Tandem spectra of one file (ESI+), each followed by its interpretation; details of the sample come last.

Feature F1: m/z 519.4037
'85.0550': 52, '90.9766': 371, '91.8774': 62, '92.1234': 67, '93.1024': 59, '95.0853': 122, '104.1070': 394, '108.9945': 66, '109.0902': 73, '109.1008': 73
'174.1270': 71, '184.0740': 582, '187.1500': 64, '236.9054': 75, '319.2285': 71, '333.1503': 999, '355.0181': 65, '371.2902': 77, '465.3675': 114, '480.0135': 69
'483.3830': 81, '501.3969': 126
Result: Low-mass fragments fit 109.1008 C8H13+, 104.1070 C5H14NO+, 95.0853 C7H11+. Often a marker: 104.1070 (choline); isomers are possible. It comes off at 516 s.

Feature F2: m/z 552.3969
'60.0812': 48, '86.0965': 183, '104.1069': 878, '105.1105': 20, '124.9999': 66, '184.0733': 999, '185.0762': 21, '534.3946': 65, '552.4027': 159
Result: Low-mass fragments fit 104.1069 C5H14NO+, 86.0965 C5H12N+. Often a marker: 104.1069 (choline); isomers are possible. It comes off at 517 s.

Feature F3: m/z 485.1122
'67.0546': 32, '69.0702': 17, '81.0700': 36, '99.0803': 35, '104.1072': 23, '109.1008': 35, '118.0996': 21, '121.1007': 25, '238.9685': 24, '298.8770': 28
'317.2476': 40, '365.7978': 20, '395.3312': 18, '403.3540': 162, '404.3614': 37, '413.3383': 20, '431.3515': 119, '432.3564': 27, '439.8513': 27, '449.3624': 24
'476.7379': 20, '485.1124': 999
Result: Ion formula probably C23H21F3N2NaO3S+. This ion alone may not settle the call. It comes off at 517 s.

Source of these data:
Species: Homo sapiens
Mass spectrometer: Q Exactive
Run details: dose: dilution factor 1; material: serum (NIST SRM 1950); extract: 80% ethanol; method: Kinetex 1.7 um C18
Dataset: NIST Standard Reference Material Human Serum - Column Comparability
